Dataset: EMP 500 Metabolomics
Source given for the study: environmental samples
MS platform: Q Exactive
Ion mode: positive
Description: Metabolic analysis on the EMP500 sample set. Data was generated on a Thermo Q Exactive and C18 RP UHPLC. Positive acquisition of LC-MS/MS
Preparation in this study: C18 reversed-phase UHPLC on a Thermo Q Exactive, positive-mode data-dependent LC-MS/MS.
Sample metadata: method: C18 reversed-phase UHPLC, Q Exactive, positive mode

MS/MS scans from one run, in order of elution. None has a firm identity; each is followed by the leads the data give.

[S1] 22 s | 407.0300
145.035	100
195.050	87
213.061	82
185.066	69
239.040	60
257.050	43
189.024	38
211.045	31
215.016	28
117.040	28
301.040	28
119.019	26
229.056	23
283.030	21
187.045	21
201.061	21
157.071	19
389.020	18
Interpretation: Mass differences fit H2O to 389.020. No formula scored well. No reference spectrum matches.

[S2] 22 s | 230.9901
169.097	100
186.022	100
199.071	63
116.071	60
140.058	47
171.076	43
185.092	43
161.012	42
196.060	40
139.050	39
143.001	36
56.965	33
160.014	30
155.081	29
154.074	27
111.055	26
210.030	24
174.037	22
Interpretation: No formula scored well. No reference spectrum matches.

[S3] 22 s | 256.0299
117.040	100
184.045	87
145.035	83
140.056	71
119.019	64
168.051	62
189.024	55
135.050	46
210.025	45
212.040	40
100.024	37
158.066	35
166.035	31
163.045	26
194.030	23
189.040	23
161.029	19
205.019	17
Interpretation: Mass differences fit CO2 to 212.040, CH2O2 to 210.025. No formula scored well. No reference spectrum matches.

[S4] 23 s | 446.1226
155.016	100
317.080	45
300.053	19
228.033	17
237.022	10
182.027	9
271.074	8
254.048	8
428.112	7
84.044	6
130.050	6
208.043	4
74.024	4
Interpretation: Mass differences fit C5H7NO3 to 317.080. Candidate ion formulas, none certain: C17H24N3O9S+ (95% of fragment height). The first would be C17H23N3O9S as [M+H]+. If C17H24N3O9S+: fragment formulas: 428.112 C17H22N3O8S+, 317.080 C12H17N2O6S+, 300.053 C12H14NO6S+, 271.074 C11H15N2O4S+, 254.048 C11H12NO4S+, 237.022 C11H9O4S+, 228.033 C9H10NO4S+, 208.043 C10H10NO2S+, 182.027 C8H8NO2S+, 155.016 C7H7O2S+, 130.050 C5H8NO3+, 84.044 C4H6NO+, 74.024 C2H4NO2+. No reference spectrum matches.

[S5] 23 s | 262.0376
136.076	100	C8H10NO+ tyrosine immonium
216.033	97	C8H10NO4S+ (loss of CH2O2)
262.037	12	C9H12NO6S+ (precursor)
165.055	11	C9H9O3+ (loss of H3NO3S)
145.035	10
119.049	10	C8H7O+
199.008	7
123.044	6	C7H7O2+
147.044	6
189.024	6
182.081	5	C9H12NO3+ (loss of SO3)
117.040	5
91.054	4	C7H7+ benzyl/tropylium
Interpretation: [M+H]+ of C9H11NO6S, probably tyrosine O-sulfate, NC(Cc1ccc(OS(=O)(=O)O)cc1)C(=O)O. Likely class: Carboxylic acids and derivatives. Estimated probability 0.75.
Chance of each structure for C9H11NO6S [M+H]+: 0.75 tyrosine O-sulfate, NC(Cc1ccc(OS(=O)(=O)O)cc1)C(=O)O; 0.25 not listed

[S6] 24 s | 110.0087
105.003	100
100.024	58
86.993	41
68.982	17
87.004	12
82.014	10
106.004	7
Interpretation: Likely magnesium adduct ion: MgC3H4NO2+. Estimated probability 0.96.

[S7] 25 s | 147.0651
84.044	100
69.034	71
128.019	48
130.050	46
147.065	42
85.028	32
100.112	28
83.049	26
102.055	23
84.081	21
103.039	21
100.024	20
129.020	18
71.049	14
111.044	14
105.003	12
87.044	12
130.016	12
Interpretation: Mass differences fit 2 H2O to 111.044, C2H4O2 to 87.044, CH2O2 + H2O to 83.049. By mass alone: 103.039 C4H7O3+, 102.055 C4H8NO2+, 87.044 C4H7O2+, 85.028 C4H5O2+, 84.081 C5H10N+, 84.044 C4H6NO+, 83.049 C5H7O+, 71.049 C4H7O+, 69.034 C4H5O+. Possible markers: 84.081 (lysine or pipecolate immonium), 84.044 (glutamate or glutamine fragment). No formula scored well. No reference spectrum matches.

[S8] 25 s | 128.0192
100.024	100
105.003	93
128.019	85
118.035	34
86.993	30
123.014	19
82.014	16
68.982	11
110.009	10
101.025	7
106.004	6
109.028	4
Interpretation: Likely magnesium adduct ion: MgC3H6NO3+. Estimated probability 0.73.

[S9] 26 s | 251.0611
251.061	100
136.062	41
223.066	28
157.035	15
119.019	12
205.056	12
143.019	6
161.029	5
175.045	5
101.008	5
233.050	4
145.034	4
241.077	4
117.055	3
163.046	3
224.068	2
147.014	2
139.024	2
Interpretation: Mass differences fit CO to 223.066, CH2O2 to 205.056, C5H8O4 to 119.019. No formula scored well. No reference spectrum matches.

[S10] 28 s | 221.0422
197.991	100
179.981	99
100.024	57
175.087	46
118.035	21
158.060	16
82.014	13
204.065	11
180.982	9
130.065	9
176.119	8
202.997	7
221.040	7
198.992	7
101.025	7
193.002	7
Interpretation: Ion formula probably C6H14KO6+. This ion alone may not settle the call. Much of the strong signal is not assigned to this ion.

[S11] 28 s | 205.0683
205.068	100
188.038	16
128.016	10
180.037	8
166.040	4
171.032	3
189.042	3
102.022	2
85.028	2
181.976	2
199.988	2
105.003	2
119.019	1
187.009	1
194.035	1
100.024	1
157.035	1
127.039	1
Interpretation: Composition C6H14NaO6+; not identified further. A better scan would help confirm this.

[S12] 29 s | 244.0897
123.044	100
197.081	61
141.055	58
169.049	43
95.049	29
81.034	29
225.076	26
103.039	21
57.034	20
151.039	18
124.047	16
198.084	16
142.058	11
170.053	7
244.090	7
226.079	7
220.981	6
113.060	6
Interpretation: By mass alone: 103.039 C4H7O3+, 57.034 C3H5O+. No formula scored well. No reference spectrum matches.

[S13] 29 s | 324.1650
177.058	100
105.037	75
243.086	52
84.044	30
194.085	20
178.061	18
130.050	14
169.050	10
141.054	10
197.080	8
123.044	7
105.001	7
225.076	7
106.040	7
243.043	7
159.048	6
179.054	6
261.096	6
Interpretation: By mass alone: 130.050 C5H8NO3+, 123.044 C7H7O2+, 84.044 C4H6NO+. Possible markers: 84.044 (glutamate or glutamine fragment). No formula scored well. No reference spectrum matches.

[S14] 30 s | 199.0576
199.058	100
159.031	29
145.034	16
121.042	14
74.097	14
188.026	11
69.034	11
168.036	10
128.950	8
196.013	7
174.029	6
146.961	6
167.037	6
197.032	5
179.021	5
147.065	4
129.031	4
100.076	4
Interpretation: Composition C7H12NaO5+; not identified further. A better scan would help confirm this.

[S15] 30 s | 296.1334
243.086	100	C11H15O6+ (loss of 2 H2O + NH3)
141.055	37	C7H9O3+
169.050	33	C8H9O4+
197.081	29	C10H13O4+ (loss of CH9NO4)
123.044	26	C7H7O2+
225.076	19	C11H13O5+ (loss of H9NO3)
187.060	12	C8H11O5+
151.039	10	C8H7O3+
215.091	9	C10H15O5+ (loss of CH7NO3)
81.034	8	C5H5O+
261.097	8	C11H17O7+ (loss of H2O + NH3)
95.049	8	C6H7O+
244.090	6
103.039	5	C4H7O3+
Interpretation: A weak lead: MG 8:2;O4, C11H18O8, [M+NH4]+. Estimated probability 0.56.
